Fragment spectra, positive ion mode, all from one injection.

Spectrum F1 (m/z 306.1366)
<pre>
306.1355 <62.3> <C13H24NO5S+ precursor>
288.1264 <22.6> <C13H22NO4S+ (H2O lost)>
228.1053 <12.1> <C11H18NO2S+ (C2H6O3 lost)>
201.0945 <39.7> <C10H17O2S+>
181.1051 <23.3>
180.1016 <100.0> <C10H14NO2+>
166.0860 <28.2> <C9H12NO2+>
146.0270 <9.6> <C5H8NO2S+>
138.0908 <8.4> <C8H12NO+>
95.0853 <21.1> <C7H11+>
</pre>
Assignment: Likely formula C13H23NO5S ([M+H]+, ion C13H24NO5S+). Likely class: Carboxylic acids and derivatives. This scan alone may not settle the call. Estimated probability 0.92. RT = 3.3 min

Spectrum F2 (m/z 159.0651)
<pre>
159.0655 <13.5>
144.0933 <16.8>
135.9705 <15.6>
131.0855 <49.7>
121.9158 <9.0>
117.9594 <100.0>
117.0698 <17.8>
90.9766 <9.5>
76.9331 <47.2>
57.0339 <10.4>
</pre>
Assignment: Likely inorganic or metal-containing ion. This scan alone may not settle the call. Estimated probability 0.78. RT = 4.4 min

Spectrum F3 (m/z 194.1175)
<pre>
194.1174 <100.0> <C11H16NO2+ precursor>
135.0440 <49.9> <C8H7O2+ (C3H9N lost)>
130.9890 <7.7>
129.9790 <3.9>
112.9784 <9.6>
112.9663 <2.3>
111.9683 <6.2>
111.0075 <5.0>
71.9521 <19.8>
58.0655 <15.3> <C3H8N+>
</pre>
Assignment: Likely formula C11H16NO2 ([M]+, ion C11H16NO2+). Estimated probability 0.81. RT = 3.3 min.
Possible structures for C11H16NO2 [M]+ (probability): (4-carboxyphenyl)methyl-trimethylazanium, C[N+](C)(C)Cc1ccc(C(=O)O)cc1, p=48%; (3-carboxyphenyl)methyl-trimethylazanium, C[N+](C)(C)Cc1cccc(C(=O)O)c1, p=3%; something else, p=49%

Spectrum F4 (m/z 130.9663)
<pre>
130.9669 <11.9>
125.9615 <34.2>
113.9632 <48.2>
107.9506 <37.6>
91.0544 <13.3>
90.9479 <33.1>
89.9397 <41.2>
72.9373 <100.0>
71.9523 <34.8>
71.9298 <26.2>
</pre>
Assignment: Likely inorganic or metal-containing ion. Estimated probability 0.80. RT = 3.5 min

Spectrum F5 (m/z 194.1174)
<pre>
194.1175 <100.0> <C11H16NO2+ precursor>
135.0439 <68.9> <C8H7O2+ (C3H9N lost)>
130.9889 <11.0>
129.9790 <4.2>
112.9785 <12.3>
112.9667 <2.6>
111.9683 <10.4>
107.0492 <2.3>
71.9521 <33.9>
58.0656 <18.9> <C3H8N+>
</pre>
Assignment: Likely formula C11H16NO2 ([M]+, ion C11H16NO2+). Estimated probability 0.81. RT = 3.7 min.
Possible structures for C11H16NO2 [M]+ (probability): (4-carboxyphenyl)methyl-trimethylazanium, C[N+](C)(C)Cc1ccc(C(=O)O)cc1, p=48%; (3-carboxyphenyl)methyl-trimethylazanium, C[N+](C)(C)Cc1cccc(C(=O)O)c1, p=3%; something else, p=49%

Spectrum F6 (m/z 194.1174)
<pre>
194.1173 <100.0> <C11H16NO2+ precursor>
135.0438 <68.0> <C8H7O2+ (C3H9N lost)>
130.9887 <11.6>
129.9789 <2.6>
112.9782 <11.7>
111.9684 <7.8>
107.0489 <2.5>
71.9521 <31.0>
58.0655 <20.0> <C3H8N+>
</pre>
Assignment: Likely formula C11H16NO2 ([M]+, ion C11H16NO2+). Estimated probability 0.81. RT = 4.2 min.
Possible structures for C11H16NO2 [M]+ (probability): (4-carboxyphenyl)methyl-trimethylazanium, C[N+](C)(C)Cc1ccc(C(=O)O)cc1, p=48%; (3-carboxyphenyl)methyl-trimethylazanium, C[N+](C)(C)Cc1cccc(C(=O)O)c1, p=3%; something else, p=49%

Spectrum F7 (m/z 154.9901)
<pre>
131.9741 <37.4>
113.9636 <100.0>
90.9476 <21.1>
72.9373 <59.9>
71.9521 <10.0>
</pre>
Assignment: Likely inorganic or metal-containing ion. Estimated probability 0.80. RT = 4.1 min

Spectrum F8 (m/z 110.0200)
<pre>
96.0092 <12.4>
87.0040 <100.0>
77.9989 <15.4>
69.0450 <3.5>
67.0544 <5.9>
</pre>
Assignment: Probably not a sample metabolite as such: magnesium adduct ion, MgC2H4N3O+. This scan alone may not settle the call. Estimated probability 0.90. RT = 4.8 min

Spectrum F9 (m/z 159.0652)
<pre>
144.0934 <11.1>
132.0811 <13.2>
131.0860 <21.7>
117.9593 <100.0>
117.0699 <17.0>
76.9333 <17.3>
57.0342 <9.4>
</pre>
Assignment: Ion formula probably C7H11O4+. This scan alone may not settle the call. RT = 4.1 min

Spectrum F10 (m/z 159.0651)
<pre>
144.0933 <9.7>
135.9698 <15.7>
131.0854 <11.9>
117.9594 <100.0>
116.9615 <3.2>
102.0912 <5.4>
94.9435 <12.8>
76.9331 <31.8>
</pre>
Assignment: Likely inorganic or metal-containing ion. Estimated probability 0.80. RT = 4.9 min

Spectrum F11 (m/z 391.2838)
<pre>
355.2625 <100.0> <C24H35O2+ (2 H2O lost)>
337.2519 <77.2> <C24H33O+ (3 H2O lost)>
309.2566 <52.7> <C23H33+ (CH6O4 lost)>
245.1525 <20.4> <C16H21O2+>
161.1328 <38.5> <C12H17+>
147.1169 <26.6> <C11H15+>
135.1164 <76.8> <C10H15+>
107.0856 <23.7> <C8H11+>
95.0853 <13.5> <C7H11+>
81.0701 <44.7> <C6H9+>
</pre>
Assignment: Ion formula C24H39O4+; adduct and structure open. Likely class: Steroids and steroid derivatives. This scan alone may not settle the call. Estimated probability 0.98. RT = 4.4 min.
Possible structures (probability): 3a,7k-chenodeoxy-cholic-acid, CC(CCC(=O)O)C1CCC2C3C(=O)CC4CC(O)CCC4(C)C3CCC12C as [M+H]+, p=20%; 3beta,6beta-Dihydroxychol-4-en-24-oic Acid, CC(CCC(=O)O)C1CCC2C3CC(O)C4=CC(O)CCC4(C)C3CCC12C as [M+H]+, p=16%; Muricholic acid, CC(CCC(=O)O)C1CCC2C3C(O)C(O)C4CC(O)CCC4(C)C3CCC12C as [M+H-H2O]+, p=12%; 3alpha,12beta-Dihydroxy-5beta-chol-9(11)-en-24-oic Acid, CC(CCC(=O)O)C1CCC2C3CCC4CC(O)CCC4(C)C3=CC(O)C12C as [M+H]+, p=9%; CC(CCC(=O)O)C1CCC2C3C(O)C(=O)C4CCCCC4(C)C3CCC12C as [M+H]+ (in silico), p=3%; something else, p=40%

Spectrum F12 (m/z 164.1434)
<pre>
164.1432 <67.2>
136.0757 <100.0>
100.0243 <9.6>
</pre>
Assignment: Ion formula C11H18N+; adduct and structure open. Some main peaks are unassigned, so the spectrum may be mixed. RT = 3.3 min

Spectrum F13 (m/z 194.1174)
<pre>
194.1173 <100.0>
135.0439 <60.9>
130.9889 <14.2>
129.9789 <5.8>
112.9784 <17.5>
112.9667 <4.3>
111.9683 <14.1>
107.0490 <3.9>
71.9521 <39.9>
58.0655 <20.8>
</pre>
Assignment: Likely formula C11H16NO2 ([M]+, ion C11H16NO2+). RT = 4.4 min

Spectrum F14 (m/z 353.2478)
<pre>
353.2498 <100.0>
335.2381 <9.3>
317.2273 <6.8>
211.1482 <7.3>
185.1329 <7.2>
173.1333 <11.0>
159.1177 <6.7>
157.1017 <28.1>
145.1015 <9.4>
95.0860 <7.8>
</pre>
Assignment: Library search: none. No confident formula. Mass differences fit H2O to 335.2381, 2 H2O to 317.2273. Low-mass fragments fit 145.1015 C11H13+, 95.0860 C7H11+. RT = 4.2 min

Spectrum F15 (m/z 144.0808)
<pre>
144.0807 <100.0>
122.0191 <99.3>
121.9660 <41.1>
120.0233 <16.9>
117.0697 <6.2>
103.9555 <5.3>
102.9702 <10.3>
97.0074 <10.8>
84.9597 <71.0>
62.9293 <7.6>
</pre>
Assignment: Ion formula C10H10N+; adduct and structure open. This ion alone may not settle the call. Some main peaks are unassigned, so the spectrum may be mixed. RT = 3.2 min

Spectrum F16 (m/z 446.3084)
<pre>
446.3072 <19.2> <C27H44NO2S+ precursor>
428.2983 <5.2> <C27H42NOS+ (H2O lost)>
398.3074 <4.6>
337.2516 <5.2> <C24H33O+>
319.2424 <4.4> <C24H31+>
161.1328 <6.1> <C12H17+>
159.1164 <5.9> <C12H15+>
107.0857 <4.4> <C8H11+>
92.0528 <22.5> <C3H10NS+>
75.0265 <100.0> <C3H7S+>
</pre>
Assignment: Ion formula probably C27H44NO2S+. Estimated probability 0.72. RT = 4.9 min.
Possible structures (probability): CSCCNC(=O)CCC(C)C1CCC2C3C(O)C(O)C4CC(O)CCC4(C)C3CCC12C as [M+H-2H2O]+, p=17%; CSCCNC(=O)CCC(C)C1CCC2C3C(O)CC4CC(=O)CCC4(C)C3CCC12C as [M+H-H2O]+ (in silico), p=6%; something else, p=77%

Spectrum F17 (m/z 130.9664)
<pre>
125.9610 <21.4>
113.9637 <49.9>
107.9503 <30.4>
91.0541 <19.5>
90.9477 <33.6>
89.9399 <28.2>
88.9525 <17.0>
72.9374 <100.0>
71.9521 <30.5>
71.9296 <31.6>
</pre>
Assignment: Likely inorganic or metal-containing ion. Estimated probability 0.80. RT = 3.4 min

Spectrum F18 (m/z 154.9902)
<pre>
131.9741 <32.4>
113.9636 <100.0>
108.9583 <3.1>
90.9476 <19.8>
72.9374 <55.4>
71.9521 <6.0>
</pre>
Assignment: Likely inorganic or metal-containing ion. Estimated probability 0.80. RT = 3.2 min

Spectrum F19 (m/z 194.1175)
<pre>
194.1174 <100.0> <C11H16NO2+ precursor>
135.0439 <63.5> <C8H7O2+ (C3H9N lost)>
133.1009 <1.9>
130.9890 <9.3>
129.9784 <4.1>
112.9783 <9.0>
112.9663 <1.9>
111.9683 <6.9>
71.9520 <19.2>
58.0656 <22.5> <C3H8N+>
</pre>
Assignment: Likely formula C11H16NO2 ([M]+, ion C11H16NO2+). Estimated probability 0.81. RT = 3.5 min.
Possible structures for C11H16NO2 [M]+ (probability): (4-carboxyphenyl)methyl-trimethylazanium, C[N+](C)(C)Cc1ccc(C(=O)O)cc1, p=48%; (3-carboxyphenyl)methyl-trimethylazanium, C[N+](C)(C)Cc1cccc(C(=O)O)c1, p=3%; something else, p=49%

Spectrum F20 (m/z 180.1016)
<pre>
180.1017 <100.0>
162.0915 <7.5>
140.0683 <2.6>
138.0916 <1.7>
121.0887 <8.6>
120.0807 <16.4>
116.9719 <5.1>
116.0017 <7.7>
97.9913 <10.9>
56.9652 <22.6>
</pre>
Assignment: Ion formula C10H14NO2+; adduct and structure open. RT = 3.9 min

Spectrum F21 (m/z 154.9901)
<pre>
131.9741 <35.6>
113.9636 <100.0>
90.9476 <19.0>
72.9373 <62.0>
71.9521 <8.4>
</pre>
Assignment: Likely inorganic or metal-containing ion. Estimated probability 0.80. RT = 4.3 min

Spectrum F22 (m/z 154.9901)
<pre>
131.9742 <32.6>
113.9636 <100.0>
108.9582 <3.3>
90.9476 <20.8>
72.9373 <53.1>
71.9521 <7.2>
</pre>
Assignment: Likely inorganic or metal-containing ion. Estimated probability 0.80. RT = 3.4 min

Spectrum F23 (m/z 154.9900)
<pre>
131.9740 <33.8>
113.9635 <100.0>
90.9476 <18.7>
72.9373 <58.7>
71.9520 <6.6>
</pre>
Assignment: Likely inorganic or metal-containing ion. Estimated probability 0.80. RT = 4.5 min

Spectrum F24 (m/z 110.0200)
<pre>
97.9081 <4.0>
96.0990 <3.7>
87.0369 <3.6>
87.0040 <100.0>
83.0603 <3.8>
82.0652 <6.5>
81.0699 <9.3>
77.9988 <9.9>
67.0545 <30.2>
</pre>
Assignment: Probably not a sample metabolite as such: magnesium adduct ion, MgC2H4N3O+. This scan alone may not settle the call. Estimated probability 0.90. RT = 3.6 min

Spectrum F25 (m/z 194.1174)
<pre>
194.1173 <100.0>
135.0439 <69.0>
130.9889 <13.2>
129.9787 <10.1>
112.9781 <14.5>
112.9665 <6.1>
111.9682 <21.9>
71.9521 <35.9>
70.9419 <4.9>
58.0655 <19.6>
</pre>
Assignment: Likely formula C11H16NO2 ([M]+, ion C11H16NO2+). RT = 4.6 min

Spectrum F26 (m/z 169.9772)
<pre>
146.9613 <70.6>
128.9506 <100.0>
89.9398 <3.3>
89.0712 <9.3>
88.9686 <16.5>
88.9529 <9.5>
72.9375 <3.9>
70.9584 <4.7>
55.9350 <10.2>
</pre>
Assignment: Likely inorganic or metal-containing ion. Estimated probability 0.80. RT = 3.9 min

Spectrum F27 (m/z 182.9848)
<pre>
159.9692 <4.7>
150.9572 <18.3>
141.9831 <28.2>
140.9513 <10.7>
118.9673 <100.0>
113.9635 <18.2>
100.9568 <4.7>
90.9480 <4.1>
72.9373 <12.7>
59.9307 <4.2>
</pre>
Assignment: Likely inorganic or metal-containing ion. Estimated probability 0.80. RT = 4.9 min

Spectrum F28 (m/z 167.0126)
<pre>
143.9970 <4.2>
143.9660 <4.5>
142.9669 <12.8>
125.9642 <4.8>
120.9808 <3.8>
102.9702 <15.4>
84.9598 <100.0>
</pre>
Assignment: Likely inorganic or metal-containing ion. Estimated probability 0.80. RT = 4.7 min

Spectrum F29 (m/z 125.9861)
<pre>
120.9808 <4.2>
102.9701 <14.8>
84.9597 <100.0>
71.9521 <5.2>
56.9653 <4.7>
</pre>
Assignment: Probably not a sample metabolite as such: calcium adduct ion, CaC3H4NO2+. Estimated probability 0.65. RT = 4.6 min

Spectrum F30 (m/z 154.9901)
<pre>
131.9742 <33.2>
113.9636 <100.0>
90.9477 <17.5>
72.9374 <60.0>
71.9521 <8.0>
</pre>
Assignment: Likely inorganic or metal-containing ion. Estimated probability 0.80. RT = 3.7 min

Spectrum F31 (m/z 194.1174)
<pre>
194.1174 <100.0> <C11H16NO2+ precursor>
136.0470 <4.4>
135.0439 <60.6> <C8H7O2+ (C3H9N lost)>
130.9889 <15.5>
129.9790 <2.5>
112.9783 <13.3>
112.9667 <3.9>
111.9682 <8.0>
71.9521 <34.0>
58.0656 <18.2> <C3H8N+>
</pre>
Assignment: Likely formula C11H16NO2 ([M]+, ion C11H16NO2+). Estimated probability 0.81. RT = 4.1 min.
Possible structures for C11H16NO2 [M]+ (probability): (4-carboxyphenyl)methyl-trimethylazanium, C[N+](C)(C)Cc1ccc(C(=O)O)cc1, p=48%; (3-carboxyphenyl)methyl-trimethylazanium, C[N+](C)(C)Cc1cccc(C(=O)O)c1, p=3%; something else, p=49%

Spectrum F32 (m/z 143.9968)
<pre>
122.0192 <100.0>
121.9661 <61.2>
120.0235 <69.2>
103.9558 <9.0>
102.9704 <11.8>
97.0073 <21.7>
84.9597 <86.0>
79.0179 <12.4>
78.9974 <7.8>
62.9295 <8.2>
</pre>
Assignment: Likely inorganic or metal-containing ion. This scan alone may not settle the call. Estimated probability 0.78. RT = 3.9 min

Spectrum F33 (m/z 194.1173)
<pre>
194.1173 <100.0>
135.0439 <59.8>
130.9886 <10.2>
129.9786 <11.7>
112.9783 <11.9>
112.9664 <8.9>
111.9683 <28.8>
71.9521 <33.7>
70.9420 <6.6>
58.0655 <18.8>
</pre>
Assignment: Likely formula C11H16NO2 ([M]+, ion C11H16NO2+). RT = 4.8 min

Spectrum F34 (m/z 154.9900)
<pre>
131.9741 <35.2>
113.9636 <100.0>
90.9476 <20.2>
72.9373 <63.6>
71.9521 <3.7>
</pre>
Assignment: Likely inorganic or metal-containing ion. Estimated probability 0.80. RT = 4.7 min

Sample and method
Source: Rattus
Instrument: Q Exactive
Preparation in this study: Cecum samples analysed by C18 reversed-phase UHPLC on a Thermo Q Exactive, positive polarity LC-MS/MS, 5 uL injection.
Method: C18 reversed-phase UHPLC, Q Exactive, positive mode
Material: cecum
Data set: SEED - Rat Cecum
Keywords: SEED, CMI, rat, cecum
